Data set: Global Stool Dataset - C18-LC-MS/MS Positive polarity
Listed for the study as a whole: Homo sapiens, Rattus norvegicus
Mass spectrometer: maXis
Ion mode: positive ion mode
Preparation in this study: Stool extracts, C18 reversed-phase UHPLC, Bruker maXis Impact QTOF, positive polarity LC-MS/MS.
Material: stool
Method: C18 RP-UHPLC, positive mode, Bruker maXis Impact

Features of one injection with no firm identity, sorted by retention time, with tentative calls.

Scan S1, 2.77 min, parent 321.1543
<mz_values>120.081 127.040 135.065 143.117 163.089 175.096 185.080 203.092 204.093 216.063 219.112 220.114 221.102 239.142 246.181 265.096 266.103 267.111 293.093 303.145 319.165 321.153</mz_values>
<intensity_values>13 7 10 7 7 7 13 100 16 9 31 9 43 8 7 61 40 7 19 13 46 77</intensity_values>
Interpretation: Neutral losses: H2O to 303.145. Low-mass fragments fit 120.081 C8H10N+. Formula: undetermined. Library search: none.

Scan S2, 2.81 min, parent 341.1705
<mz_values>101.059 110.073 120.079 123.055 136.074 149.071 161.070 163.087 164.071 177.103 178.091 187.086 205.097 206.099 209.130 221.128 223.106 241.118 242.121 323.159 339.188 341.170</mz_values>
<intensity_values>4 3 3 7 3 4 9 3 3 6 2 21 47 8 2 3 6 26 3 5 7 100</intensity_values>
<ion>"C5H9O2+" "" "" "C6H7N2O+" "" "C8H9N2O+" "C9H9N2O+" "C9H11N2O+" "C9H10NO2+" "C10H13N2O+" "" "C11H11N2O+" "C11H13N2O2+" "" "" "C12H17N2O2+" "C11H15N2O3+" "C11H17N2O4+" "" "C16H23N2O5+ (H2O lost)" "" "C16H25N2O6+ (precursor)"</ion>
Interpretation: Likely formula C16H24N2O6 ([M+H]+, ion C16H25N2O6+).

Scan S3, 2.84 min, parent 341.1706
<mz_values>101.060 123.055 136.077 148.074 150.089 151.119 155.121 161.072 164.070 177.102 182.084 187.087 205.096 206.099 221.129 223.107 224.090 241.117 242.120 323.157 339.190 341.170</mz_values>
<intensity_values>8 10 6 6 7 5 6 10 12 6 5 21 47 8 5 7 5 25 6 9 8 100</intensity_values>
<ion>"C5H9O2+" "C6H7N2O+" "C8H10NO+" "C9H10NO+" "" "" "" "C9H9N2O+" "C9H10NO2+" "C10H13N2O+" "" "C11H11N2O+" "C11H13N2O2+" "" "C12H17N2O2+" "C11H15N2O3+" "C11H14NO4+" "C11H17N2O4+" "" "C16H23N2O5+ (H2O lost)" "" "C16H25N2O6+ (precursor)"</ion>
Interpretation: Likely formula C16H24N2O6 ([M+H]+, ion C16H25N2O6+).

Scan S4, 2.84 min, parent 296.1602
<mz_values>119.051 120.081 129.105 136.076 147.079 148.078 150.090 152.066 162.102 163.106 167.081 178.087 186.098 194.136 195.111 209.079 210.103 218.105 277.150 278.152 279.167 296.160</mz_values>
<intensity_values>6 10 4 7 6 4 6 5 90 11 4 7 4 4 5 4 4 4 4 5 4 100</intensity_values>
<ion>"" "C8H10N+" "" "C8H10NO+" "" "" "C9H12NO+" "C3H10N3O4+" "C9H12N3+" "" "C8H11N2O2+" "C10H12NO2+" "" "" "C10H15N2O2+" "" "C13H12N3+ (CH10O4 lost)" "" "" "C14H20N3O3+ (H2O lost)" "" "C14H22N3O4+ (precursor)"</ion>
Interpretation: Likely formula C14H21N3O4 ([M+H]+, ion C14H22N3O4+). A better scan would help confirm this.
Structure candidates for C14H21N3O4 [M+H]+, most likely first: Cc1cc2nc(N)n(CC(O)C(O)C(O)CO)c2cc1C (in silico) 16%; other 84%

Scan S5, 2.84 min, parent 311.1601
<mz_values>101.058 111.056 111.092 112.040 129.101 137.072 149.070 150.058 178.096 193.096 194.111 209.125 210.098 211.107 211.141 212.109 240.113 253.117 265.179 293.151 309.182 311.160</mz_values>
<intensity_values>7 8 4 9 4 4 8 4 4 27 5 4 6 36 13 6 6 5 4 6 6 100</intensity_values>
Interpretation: Neutral losses: H2O to 293.151. Low-mass fragments fit 112.040 C5H6NO2+, 111.092 C6H11N2+, 111.056 C5H7N2O+. Formula: undetermined. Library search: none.

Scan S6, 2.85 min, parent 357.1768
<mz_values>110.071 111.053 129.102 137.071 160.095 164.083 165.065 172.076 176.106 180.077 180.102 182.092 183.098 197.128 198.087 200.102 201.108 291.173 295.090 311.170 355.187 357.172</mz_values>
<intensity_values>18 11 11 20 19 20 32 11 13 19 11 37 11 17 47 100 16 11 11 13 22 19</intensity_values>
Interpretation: Neutral losses: CH2O2 to 311.170. Tentative formulas, best first: C15H25N4O6+ (score 0.10, explains 83%). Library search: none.

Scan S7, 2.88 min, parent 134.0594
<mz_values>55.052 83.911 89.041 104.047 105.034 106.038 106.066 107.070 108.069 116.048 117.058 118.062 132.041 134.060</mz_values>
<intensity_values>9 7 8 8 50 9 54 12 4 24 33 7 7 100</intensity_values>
<ion>"" "" "" "" "C7H5O+ (CH3N lost)" "" "C7H8N+ (CO lost)" "" "" "C8H6N+ (H2O lost)" "" "" "" "C8H8NO+ (precursor)"</ion>
Interpretation: Likely formula C8H7NO ([M+H]+, ion C8H8NO+).
Structure candidates for C8H7NO [M+H]+, most likely first: 2-Oxindole, O=C1Cc2ccccc2N1 22%; 5-hydroxyindole, Oc1ccc2[nH]ccc2c1 6%; 2H-1,2-benzoxazine, C1=Cc2ccccc2ON1 4%; 4-Hydroxyindole, Oc1cccc2[nH]ccc12 3%; other 65%

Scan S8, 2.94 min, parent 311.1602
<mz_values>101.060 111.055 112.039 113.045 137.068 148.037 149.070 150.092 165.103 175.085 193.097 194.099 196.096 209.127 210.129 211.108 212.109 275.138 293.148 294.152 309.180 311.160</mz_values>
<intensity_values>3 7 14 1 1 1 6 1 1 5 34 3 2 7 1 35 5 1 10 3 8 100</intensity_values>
<ion>"C5H9O2+" "C5H7N2O+" "C5H6NO2+" "" "" "" "C8H9N2O+" "" "" "C10H11N2O+" "C10H13N2O2+" "" "C10H14NO3+" "C11H17N2O2+" "" "C10H15N2O3+" "" "" "C15H21N2O4+ (H2O lost)" "" "" "C15H23N2O5+ (precursor)"</ion>
Interpretation: Ion formula probably C15H23N2O5+.

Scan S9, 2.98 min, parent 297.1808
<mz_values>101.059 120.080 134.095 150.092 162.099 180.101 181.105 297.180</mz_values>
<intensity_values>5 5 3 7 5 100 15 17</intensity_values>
<ion>"C5H9O2+" "C8H10N+" "" "C9H12NO+" "" "" "" "C15H25N2O4+ (precursor)"</ion>
Interpretation: Ion formula probably C15H25N2O4+. A better scan would help confirm this.

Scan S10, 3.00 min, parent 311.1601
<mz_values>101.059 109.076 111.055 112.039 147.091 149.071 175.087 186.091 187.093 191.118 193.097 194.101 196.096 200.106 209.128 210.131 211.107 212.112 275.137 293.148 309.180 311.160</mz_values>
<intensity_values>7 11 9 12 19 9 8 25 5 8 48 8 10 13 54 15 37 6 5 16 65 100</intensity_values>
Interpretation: Neutral losses: H2O to 293.148. Low-mass fragments fit 112.039 C5H6NO2+, 109.076 C6H9N2+. Formula: undetermined. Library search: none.

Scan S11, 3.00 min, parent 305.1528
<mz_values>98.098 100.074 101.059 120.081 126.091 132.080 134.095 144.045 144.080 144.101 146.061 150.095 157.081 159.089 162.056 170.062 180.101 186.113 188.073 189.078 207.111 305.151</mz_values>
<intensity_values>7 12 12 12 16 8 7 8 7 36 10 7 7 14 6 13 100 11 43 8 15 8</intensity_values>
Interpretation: Tentative formulas, best first: C13H25N2O4S+ (score 0.72, explains 93%). If right, neutral C13H24N2O4S, [M+H]+. If C13H25N2O4S+: fragment formulas: 207.111 C11H15N2O2+, 188.073 C8H14NO2S+, 186.113 C9H16NO3+, 170.062 C8H12NOS+, 162.056 C9H8NO2+, 150.095 C6H16NOS+, 146.061 C9H8NO+, 144.101 C7H14NO2+, 144.080 C10H10N+, 144.045 C9H6NO+, 134.095 C9H12N+, 132.080 C9H10N+, 126.091 C7H12NO+, 120.081 C8H10N+, 101.059 C5H9O2+, 100.074 C5H10NO+, 98.098 C6H12N+. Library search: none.

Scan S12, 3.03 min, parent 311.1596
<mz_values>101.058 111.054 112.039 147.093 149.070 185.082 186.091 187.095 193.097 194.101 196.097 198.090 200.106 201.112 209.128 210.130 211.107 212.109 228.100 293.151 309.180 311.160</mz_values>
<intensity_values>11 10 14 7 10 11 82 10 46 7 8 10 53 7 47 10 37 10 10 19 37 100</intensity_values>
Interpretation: Neutral losses: H2O to 293.151. Tentative formulas, best first: C15H23N2O5+ (score 0.84, explains 86%). If right, neutral C15H22N2O5, [M+H]+. If C15H23N2O5+: main product ions: 293.151 C15H21N2O4+, 228.100 C14H14NO2+, 211.107 C10H15N2O3+, 209.128 C11H17N2O2+, 200.106 C13H14NO+, 198.090 C13H12NO+, 196.097 C10H14NO3+, 193.097 C10H13N2O2+, 186.091 C12H12NO+, 185.082 C9H13O4+, 149.070 C8H9N2O+, 112.039 C5H6NO2+, 111.054 C5H7N2O+, 101.058 C5H9O2+. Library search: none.

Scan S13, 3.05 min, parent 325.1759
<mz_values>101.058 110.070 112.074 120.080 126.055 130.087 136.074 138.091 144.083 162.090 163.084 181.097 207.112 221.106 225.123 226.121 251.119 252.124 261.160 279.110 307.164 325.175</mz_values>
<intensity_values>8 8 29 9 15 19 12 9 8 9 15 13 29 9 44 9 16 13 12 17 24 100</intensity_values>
<ion>"C5H9O2+" "" "C6H10NO+" "C8H10N+" "C6H8NO2+" "C6H12NO2+" "" "C8H12NO+" "" "C10H12NO+" "" "C9H13N2O2+" "C11H15N2O2+" "C15H13N2+" "C11H17N2O3+" "C15H16NO+ (CH9NO4 lost)" "" "C13H18NO4+ (C3H7NO lost)" "C15H21N2O2+ (CH2O2 + H2O lost)" "" "C16H23N2O4+ (H2O lost)" "C16H25N2O5+ (precursor)"</ion>
Interpretation: Ion formula probably C16H25N2O5+. A better scan would help confirm this.

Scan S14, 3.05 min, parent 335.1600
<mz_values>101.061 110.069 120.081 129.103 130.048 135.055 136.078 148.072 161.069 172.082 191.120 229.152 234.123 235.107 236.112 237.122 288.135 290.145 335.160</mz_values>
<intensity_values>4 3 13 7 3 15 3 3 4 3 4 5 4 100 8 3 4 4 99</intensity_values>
<ion>"" "" "C8H10N+" "C6H13N2O+" "" "C7H7N2O+" "" "" "" "" "" "" "" "C12H15N2O3+" "" "" "" "" "C17H23N2O5+ (precursor)"</ion>
Interpretation: Likely formula C17H22N2O5 ([M+H]+, ion C17H23N2O5+). A better scan would help confirm this.

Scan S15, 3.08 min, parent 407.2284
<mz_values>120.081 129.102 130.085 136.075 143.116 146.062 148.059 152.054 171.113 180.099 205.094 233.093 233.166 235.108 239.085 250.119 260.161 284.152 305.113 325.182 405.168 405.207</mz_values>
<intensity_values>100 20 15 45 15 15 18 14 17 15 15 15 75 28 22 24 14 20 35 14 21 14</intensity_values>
<ion>"C8H10N+" "C6H13N2O+" "" "C8H10NO+" "" "" "C5H10NO4+" "" "C8H15N2O2+" "" "" "C12H13N2O3+" "C14H21N2O+" "C12H15N2O3+" "" "C12H16N3O3+" "C11H22N3O4+" "" "C15H17N2O5+" "" "" ""</ion>
Interpretation: Likely formula C20H30N4O5 ([M+H]+, ion C20H31N4O5+). Class: Polypeptides. A better scan would help confirm this.
Structure candidates for C20H30N4O5 [M+H]+, most likely first: Phe-Leu-Gln, CC(C)CC(NC(=O)C(N)Cc1ccccc1)C(=O)NC(CCC(N)=O)C(=O)O 17%; Phe-Ile-Gln, CCC(C)C(NC(=O)C(N)Cc1ccccc1)C(=O)NC(CCC(N)=O)C(=O)O 5%; other 78%
